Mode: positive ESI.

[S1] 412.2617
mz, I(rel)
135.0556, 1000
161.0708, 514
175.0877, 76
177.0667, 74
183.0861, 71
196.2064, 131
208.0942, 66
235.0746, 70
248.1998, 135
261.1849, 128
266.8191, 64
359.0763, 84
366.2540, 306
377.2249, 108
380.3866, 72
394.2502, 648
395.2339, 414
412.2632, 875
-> Ion formula probably C24H34N3O3+. This ion alone may not settle the call. Confidence 0.68. Retention 52.2 min.
Annotated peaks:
- 135.0556 C7H7N2O+
- 175.0877 C10H11N2O+
- 177.0667 C9H9N2O2+
- 196.2064 C13H26N+
- 261.1849 C15H23N3O+•
- 377.2249 C24H29N2O2+ (H2O + NH3 lost)
- 394.2502 C24H32N3O2+ (H2O lost)
- 395.2339 C24H31N2O3+ (NH3 lost)
- 412.2632 precursor

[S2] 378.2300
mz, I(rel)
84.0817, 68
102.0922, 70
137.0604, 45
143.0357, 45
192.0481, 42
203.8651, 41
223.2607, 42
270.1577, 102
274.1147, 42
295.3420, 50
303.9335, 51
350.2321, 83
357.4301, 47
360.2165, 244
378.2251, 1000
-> By mass alone: 102.0922 C5H12NO+, 84.0817 C5H10N+. Possible markers: 84.0817 (lysine or pipecolate immonium). No confident formula. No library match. Retention 52.2 min.

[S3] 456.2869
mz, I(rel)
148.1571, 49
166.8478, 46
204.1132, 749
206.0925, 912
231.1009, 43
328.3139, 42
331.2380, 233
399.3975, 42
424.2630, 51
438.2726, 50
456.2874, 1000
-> By mass alone: 148.1571 C5H18N5+. Formula candidates: C22H44NNaO5P+ (score 0.25, explains 71%). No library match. Retention 49.3 min.

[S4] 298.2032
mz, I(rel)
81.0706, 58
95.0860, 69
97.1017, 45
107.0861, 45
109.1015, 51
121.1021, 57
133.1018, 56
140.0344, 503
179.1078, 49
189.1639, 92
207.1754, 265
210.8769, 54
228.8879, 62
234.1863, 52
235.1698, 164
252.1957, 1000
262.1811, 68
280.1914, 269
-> Ion formula C16H28NO4+; adduct and structure open. Confidence 0.98. Retention 51.9 min.
Annotated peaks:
- 81.0706 C6H9+
- 95.0860 C7H11+
- 97.1017 C7H13+
- 107.0861 C8H11+
- 109.1015 C8H13+
- 121.1021 C9H13+
- 133.1018 C10H13+
- 140.0344 C6H6NO3+
- 179.1078 C11H15O2+
- 207.1754 C14H23O+ (C2H5NO3 lost)
- 234.1863 C15H24NO+ (CH2O2 + H2O lost)
- 235.1698 C15H23O2+ (CH5NO2 lost)
- 262.1811 C16H24NO2+ (2 H2O lost)
- 280.1914 C16H26NO3+ (H2O lost)
Ranked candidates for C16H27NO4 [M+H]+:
- 0.06 CCCCCCCCCC(O)=C1C(=O)NC(CCO)C1=O
- 0.04 CCCCCCCCCCC(=O)C12OC1C(C)(O)NC2=O
- 0.90 not listed

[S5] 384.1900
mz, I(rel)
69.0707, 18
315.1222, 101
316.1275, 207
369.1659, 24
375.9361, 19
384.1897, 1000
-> Losses from the precursor: C5H8 to 316.1275. By mass alone: 69.0707 C5H9+. No confident formula. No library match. Retention 53.2 min.

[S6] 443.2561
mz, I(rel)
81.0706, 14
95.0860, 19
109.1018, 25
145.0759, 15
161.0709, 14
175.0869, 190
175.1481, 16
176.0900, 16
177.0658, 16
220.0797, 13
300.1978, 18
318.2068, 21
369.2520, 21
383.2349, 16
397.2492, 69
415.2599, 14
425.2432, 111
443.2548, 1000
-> Ion formula C25H35N2O5+; adduct and structure open. A better scan would help confirm this. Retention 54.3 min.

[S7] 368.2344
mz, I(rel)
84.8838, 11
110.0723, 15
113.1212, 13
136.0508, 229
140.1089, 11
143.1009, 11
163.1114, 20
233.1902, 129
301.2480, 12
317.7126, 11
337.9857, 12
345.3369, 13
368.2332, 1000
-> Formula candidates: C22H30N3O2+ (score 0.64, explains 56%). Top candidate: [M+H]+ of C22H29N3O2. Assuming C22H30N3O2+: fragment formulas: 136.0508 C6H6N3O+, 110.0723 C5H8N3+. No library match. Retention 51.1 min.

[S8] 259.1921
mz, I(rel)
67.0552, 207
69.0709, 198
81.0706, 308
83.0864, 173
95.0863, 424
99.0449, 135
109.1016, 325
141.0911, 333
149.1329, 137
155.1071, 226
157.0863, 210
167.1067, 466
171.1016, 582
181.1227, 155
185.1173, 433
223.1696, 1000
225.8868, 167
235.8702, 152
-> C14H27O4+; most likely C14H26O4 as [M+H]+. No structure assigned. Confidence 0.89. Retention 51.9 min.
Annotated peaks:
- 67.0552 C5H7+
- 69.0709 C5H9+
- 81.0706 C6H9+
- 83.0864 C6H11+
- 95.0863 C7H11+
- 99.0449 C5H7O2+
- 109.1016 C8H13+
- 141.0911 C8H13O2+
- 149.1329 C11H17+
- 155.1071 C9H15O2+
- 157.0863 C8H13O3+
- 171.1016 C9H15O3+ (C5H12O lost)
- 181.1227 C11H17O2+ (C3H10O2 lost)
- 185.1173 C10H17O3+ (C4H10O lost)

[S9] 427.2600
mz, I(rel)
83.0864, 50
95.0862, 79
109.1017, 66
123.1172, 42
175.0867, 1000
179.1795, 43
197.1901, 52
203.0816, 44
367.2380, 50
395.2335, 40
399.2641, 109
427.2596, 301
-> Ion formula probably C25H35N2O4+. A better scan would help confirm this. Confidence 0.67. Retention 55.3 min.
Annotated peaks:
- 83.0864 C6H11+
- 95.0862 C7H11+
- 109.1017 C8H13+
- 123.1172 C9H15+
- 175.0867 C10H11N2O+
- 427.2596 precursor
Ranked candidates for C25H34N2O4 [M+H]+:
- 0.26 CCCCCCCCCCCC1=C(O)C(=O)C=C(Nc2ccc(NC(C)=O)cc2)C1=O
- 0.74 not listed

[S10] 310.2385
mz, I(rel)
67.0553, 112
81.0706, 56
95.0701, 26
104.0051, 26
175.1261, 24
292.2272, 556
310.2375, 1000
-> Losses from the precursor: H2O to 292.2272. By mass alone: 81.0706 C6H9+. No confident formula. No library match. Retention 51.4 min.

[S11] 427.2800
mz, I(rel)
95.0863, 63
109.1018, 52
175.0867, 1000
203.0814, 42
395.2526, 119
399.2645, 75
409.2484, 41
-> Ion formula probably C25H36N3O3+. The selected precursor is its M+1 isotope peak. Confidence 0.60. Retention 54.2 min.

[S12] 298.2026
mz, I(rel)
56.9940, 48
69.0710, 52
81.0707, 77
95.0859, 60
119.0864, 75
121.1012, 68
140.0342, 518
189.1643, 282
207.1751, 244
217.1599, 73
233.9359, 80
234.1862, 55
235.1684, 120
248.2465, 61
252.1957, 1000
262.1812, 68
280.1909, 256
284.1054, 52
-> By mass alone: 119.0864 C9H11+, 95.0859 C7H11+, 81.0707 C6H9+. No confident formula. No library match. Retention 52.6 min.

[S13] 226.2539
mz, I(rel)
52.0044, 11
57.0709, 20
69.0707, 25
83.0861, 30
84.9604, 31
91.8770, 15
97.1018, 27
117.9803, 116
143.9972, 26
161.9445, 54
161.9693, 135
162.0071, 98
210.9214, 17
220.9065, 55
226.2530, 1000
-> By mass alone: 97.1018 C7H13+, 83.0861 C6H11+, 69.0707 C5H9+. No confident formula. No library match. Retention 53.0 min.

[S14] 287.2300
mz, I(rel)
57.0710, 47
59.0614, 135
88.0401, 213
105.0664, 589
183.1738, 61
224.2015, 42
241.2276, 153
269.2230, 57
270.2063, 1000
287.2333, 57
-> No confident formula. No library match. Retention 53.7 min.

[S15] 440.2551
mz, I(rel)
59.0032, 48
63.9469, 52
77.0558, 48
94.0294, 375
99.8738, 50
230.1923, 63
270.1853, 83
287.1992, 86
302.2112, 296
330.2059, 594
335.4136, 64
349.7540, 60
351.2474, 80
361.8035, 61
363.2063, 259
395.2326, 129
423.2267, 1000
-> By mass alone: 94.0294 C5H4NO+. Formula candidates: C23H35N3NaO4+ (score 0.13, explains 71%). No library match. Retention 54.9 min.

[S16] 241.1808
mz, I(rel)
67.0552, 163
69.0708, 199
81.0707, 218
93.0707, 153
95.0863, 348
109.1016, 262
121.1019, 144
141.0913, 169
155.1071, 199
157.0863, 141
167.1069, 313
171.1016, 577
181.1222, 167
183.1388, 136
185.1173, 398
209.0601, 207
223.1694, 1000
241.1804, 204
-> C14H25O3+; most likely C14H24O3 as [M+H]+. No structure assigned. Confidence 0.78. Retention 52.9 min.
Annotated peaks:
- 67.0552 C5H7+
- 69.0708 C5H9+
- 81.0707 C6H9+
- 93.0707 C7H9+
- 95.0863 C7H11+
- 109.1016 C8H13+
- 121.1019 C9H13+
- 141.0913 C8H13O2+
- 155.1071 C9H15O2+ (C5H10O lost)
- 157.0863 C8H13O3+ (C6H12 lost)
- 167.1069 C10H15O2+ (C4H10O lost)
- 171.1016 C9H15O3+ (C5H10 lost)
- 183.1388 C11H19O2+ (C3H6O lost)
- 241.1804 precursor

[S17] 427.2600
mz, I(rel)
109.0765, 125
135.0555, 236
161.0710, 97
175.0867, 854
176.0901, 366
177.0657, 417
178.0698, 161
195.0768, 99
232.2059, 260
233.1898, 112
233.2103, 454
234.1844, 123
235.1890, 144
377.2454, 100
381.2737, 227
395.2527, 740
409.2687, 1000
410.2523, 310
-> By mass alone: 109.0765 C6H9N2+. No confident formula. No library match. Retention 49.7 min.

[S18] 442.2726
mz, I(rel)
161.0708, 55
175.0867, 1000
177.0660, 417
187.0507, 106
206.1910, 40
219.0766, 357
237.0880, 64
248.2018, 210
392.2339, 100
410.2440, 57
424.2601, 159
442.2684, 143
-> Ion formula probably C25H36N3O4+. A better scan would help confirm this. Confidence 0.80. Retention 52.0 min.
Annotated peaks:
- 175.0867 C10H11N2O+
- 177.0660 C9H9N2O2+
- 187.0507 C10H7N2O2+
- 206.1910 C14H24N+
- 237.0880 C11H13N2O4+
- 248.2018 C16H26NO+
- 442.2684 precursor

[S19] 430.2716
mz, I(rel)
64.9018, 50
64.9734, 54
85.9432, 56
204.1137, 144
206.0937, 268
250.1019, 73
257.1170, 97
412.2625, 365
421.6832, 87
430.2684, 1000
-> Losses from the precursor: H2O to 412.2625. Formula candidates: C24H36N3O4+ (score 0.91, explains 59%). Top candidate: [M+H]+ of C24H35N3O4. Assuming C24H36N3O4+: fragments: 412.2625 C24H34N3O3+, 206.0937 C10H12N3O2+, 204.1137 C11H14N3O+. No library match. Retention 54.4 min.

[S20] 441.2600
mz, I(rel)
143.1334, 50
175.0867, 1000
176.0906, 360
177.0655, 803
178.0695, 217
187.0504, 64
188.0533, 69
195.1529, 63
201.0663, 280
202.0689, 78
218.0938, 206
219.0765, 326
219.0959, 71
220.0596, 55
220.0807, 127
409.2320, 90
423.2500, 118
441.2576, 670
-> Ion formula probably C25H34N3O4+. The selected precursor is its M+1 isotope peak. Retention 49.7 min.

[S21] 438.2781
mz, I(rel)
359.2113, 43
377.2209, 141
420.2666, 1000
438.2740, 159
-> Formula candidates: C26H36N3O3+ (score 0.10, explains 47%). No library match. Retention 52.0 min.

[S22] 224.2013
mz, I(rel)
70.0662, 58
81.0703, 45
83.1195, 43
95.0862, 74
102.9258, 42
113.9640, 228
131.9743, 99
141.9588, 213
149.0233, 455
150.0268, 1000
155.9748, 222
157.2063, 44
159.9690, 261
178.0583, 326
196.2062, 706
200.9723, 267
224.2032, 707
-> Losses from the precursor: CO to 196.2062. By mass alone: 95.0862 C7H11+. No confident formula. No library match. Retention 49.0 min.

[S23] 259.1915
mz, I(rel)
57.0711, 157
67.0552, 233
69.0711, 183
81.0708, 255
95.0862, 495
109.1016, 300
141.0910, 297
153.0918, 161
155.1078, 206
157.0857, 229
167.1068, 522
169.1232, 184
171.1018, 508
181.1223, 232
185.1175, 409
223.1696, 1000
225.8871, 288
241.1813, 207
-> C14H27O4+; most likely C14H26O4 as [M+H]+. No structure assigned. Confidence 0.89. Retention 52.8 min.
Annotated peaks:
- 57.0711 C4H9+
- 67.0552 C5H7+
- 69.0711 C5H9+
- 81.0708 C6H9+
- 95.0862 C7H11+
- 109.1016 C8H13+
- 141.0910 C8H13O2+
- 155.1078 C9H15O2+
- 169.1232 C10H17O2+ (C4H10O2 lost)
- 171.1018 C9H15O3+ (C5H12O lost)
- 185.1175 C10H17O3+ (C4H10O lost)
- 241.1813 C14H25O3+ (H2O lost)

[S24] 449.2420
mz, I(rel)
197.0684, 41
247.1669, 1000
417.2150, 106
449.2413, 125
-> Ion formula probably C25H34N2NaO4+. This ion alone may not settle the call. Confidence 0.66. Retention 55.5 min.
Annotated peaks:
- 247.1669 C11H23N2O4+
- 449.2413 precursor

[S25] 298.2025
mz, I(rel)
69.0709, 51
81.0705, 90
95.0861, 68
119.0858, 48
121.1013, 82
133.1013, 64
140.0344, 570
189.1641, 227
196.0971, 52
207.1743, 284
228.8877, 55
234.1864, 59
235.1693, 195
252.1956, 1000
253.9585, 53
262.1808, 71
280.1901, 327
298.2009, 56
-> Ion formula C16H28NO4+; adduct and structure open. Retention 50.3 min.

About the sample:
Organism: Streptomyces coelicolor
Instrument: Diones UltiMate 3000
Preparation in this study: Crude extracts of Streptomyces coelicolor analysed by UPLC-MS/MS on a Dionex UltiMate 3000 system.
Study: Streptomyces data August 2019
Repository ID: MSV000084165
